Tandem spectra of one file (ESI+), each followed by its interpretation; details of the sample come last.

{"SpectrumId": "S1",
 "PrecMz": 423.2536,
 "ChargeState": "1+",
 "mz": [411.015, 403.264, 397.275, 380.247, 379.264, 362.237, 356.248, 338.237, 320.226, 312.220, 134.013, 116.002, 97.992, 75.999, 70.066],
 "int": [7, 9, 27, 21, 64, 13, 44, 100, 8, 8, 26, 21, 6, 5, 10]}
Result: Neutral losses: HNCO to 380.247, CO2 to 379.264. Small ions: 70.066 C4H8N+. Formula: undetermined. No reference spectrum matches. RT = 400 s

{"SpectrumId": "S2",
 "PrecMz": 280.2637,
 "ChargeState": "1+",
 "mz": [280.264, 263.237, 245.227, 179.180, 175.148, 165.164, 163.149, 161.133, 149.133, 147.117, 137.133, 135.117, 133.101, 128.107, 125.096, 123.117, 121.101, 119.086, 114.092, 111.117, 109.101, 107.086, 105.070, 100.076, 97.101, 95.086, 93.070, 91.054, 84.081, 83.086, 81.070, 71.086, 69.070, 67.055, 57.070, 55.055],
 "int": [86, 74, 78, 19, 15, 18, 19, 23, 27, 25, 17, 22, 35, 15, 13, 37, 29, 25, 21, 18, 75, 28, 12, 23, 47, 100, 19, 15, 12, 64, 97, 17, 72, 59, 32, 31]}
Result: Ion formula C18H34NO+; adduct and structure open. Likely class: Fatty Acyls. RT = 363 s.
Peaks:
- 280.264 C18H34NO+ (precursor)
- 263.237 C18H31O+ (NH3 lost)
- 245.227 C18H29+ (H2O + NH3 lost)
- 179.180 C13H23+
- 165.164 C12H21+
- 163.149 C12H19+
- 149.133 C11H17+
- 147.117 C11H15+
- 137.133 C10H17+
- 135.117 C10H15+
- 133.101 C10H13+
- 128.107 C7H14NO+
- 125.096 C8H13O+
- 123.117 C9H15+
- 121.101 C9H13+
- 119.086 C9H11+
- 114.092 C6H12NO+
- 111.117 C8H15+
- 109.101 C8H13+
- 107.086 C8H11+
- 105.070 C8H9+
- 100.076 C5H10NO+
- 97.101 C7H13+
- 95.086 C7H11+
- 93.070 C7H9+
- 91.054 C7H7+
- 84.081 C5H10N+
- 83.086 C6H11+
- 81.070 C6H9+
- 71.086 C5H11+
- 69.070 C5H9+
- 67.055 C5H7+
- 57.070 C4H9+
- 55.055 C4H7+

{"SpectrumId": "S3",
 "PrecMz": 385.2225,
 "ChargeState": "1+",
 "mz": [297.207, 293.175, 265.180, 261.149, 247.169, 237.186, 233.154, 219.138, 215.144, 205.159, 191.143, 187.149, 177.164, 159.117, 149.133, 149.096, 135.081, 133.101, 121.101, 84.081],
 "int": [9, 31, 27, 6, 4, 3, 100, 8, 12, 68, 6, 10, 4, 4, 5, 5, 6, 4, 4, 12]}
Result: Neutral losses: C6H12O6 to 205.159. Small ions: 135.081 C9H11O+, 84.081 C5H10N+. Formula: undetermined. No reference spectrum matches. RT = 367 s

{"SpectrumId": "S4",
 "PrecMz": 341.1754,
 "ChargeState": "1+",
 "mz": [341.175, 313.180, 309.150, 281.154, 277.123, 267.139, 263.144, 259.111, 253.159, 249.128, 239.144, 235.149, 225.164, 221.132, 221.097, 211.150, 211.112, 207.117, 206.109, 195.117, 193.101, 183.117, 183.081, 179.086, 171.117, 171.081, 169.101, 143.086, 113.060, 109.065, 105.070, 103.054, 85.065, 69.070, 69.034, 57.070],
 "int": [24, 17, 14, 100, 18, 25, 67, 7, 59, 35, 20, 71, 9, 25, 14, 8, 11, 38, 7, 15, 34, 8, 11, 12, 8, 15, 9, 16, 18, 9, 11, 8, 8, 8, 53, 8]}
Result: Neutral losses: CO to 313.180, CH4O to 309.150, C2H4O2 to 281.154, C6H10O4 to 195.117. Small ions: 171.117 C13H15+, 143.086 C11H11+, 113.060 C6H9O2+, 109.065 C7H9O+, 105.070 C8H9+, 103.054 C8H7+, 85.065 C5H9O+, 69.070 C5H9+, 69.034 C4H5O+, 57.070 C4H9+. Formula: undetermined. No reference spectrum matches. RT = 395 s

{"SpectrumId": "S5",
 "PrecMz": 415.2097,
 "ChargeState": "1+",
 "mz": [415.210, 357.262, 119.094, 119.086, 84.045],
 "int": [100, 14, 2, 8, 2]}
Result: Best ion formula, uncertain: C22H32NaO6+. RT = 378 s

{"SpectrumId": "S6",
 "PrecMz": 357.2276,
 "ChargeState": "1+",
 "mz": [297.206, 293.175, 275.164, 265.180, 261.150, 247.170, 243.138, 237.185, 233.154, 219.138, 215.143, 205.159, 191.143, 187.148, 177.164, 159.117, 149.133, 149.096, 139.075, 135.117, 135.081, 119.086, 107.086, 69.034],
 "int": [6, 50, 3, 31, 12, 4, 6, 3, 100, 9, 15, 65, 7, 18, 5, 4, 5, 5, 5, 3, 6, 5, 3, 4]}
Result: C19H33O6+; most likely C19H32O6 as [M+H]+. No structure assigned. Likely class: Fatty Acyls. RT = 367 s.
Peaks:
- 297.206 C17H29O4+ (C2H4O2 lost)
- 293.175 C17H25O4+ (C2H8O2 lost)
- 265.180 C16H25O3+ (C3H8O3 lost)
- 261.150 C16H21O3+ (C3H12O3 lost)
- 247.170 C16H23O2+
- 243.138 C16H19O2+
- 205.159 C14H21O+
- 191.143 C13H19O+
- 187.148 C14H19+
- 177.164 C13H21+
- 159.117 C12H15+
- 149.133 C11H17+
- 149.096 C10H13O+
- 139.075 C8H11O2+
- 135.081 C9H11O+
- 119.086 C9H11+

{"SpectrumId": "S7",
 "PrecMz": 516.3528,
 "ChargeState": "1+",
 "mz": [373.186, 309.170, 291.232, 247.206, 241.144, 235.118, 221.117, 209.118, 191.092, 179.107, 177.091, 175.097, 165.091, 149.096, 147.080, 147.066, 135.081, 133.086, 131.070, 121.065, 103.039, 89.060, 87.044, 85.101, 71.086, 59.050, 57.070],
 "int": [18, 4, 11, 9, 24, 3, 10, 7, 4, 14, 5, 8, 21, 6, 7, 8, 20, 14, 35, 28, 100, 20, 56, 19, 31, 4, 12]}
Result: [M+NH4]+ of C27H46O8; a weak lead is CCCCCCCCCc1ccc(OCCOCCOCCOCCOCCOCC(=O)O)cc1 or something close to it. RT = 411 s.
Peaks:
- 373.186 C18H29O8+
- 291.232 C19H31O2+
- 247.206 C17H27O+
- 241.144 C13H21O4+
- 221.117 C13H17O3+
- 209.118 C12H17O3+
- 179.107 C11H15O2+
- 177.091 C11H13O2+
- 175.097 C8H15O4+
- 165.091 C10H13O2+
- 149.096 C10H13O+
- 147.080 C10H11O+
- 147.066 C6H11O4+
- 135.081 C9H11O+
- 131.070 C6H11O3+
- 121.065 C8H9O+
- 103.039 C4H7O3+
- 87.044 C4H7O2+
- 85.101 C6H13+
- 71.086 C5H11+
- 57.070 C4H9+
Structure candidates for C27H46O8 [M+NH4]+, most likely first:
- CCCCCCCCCc1ccc(OCCOCCOCCOCCOCCOCC(=O)O)cc1 0.42
- CCC(C)CCC(CC)c1ccc(OCCOCCOCCOCCOCCOCC(=O)O)cc1 0.08
- not listed 0.50

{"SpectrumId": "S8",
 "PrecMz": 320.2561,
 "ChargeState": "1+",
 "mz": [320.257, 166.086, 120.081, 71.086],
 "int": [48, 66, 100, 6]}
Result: Small ions: 120.081 C8H10N+, 71.086 C5H11+. Formula: undetermined. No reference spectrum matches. RT = 365 s

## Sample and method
Organism listed for the study: Bacteria
Instrument: Q Exactive
Study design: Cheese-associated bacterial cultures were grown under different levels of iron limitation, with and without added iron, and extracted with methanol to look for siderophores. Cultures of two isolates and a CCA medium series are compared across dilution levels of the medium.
Sample: treatment: iron added; strain: JB182
Data set: Cheese culture extracts 20190516
Tags: cheese, bacteria, siderophore
Repository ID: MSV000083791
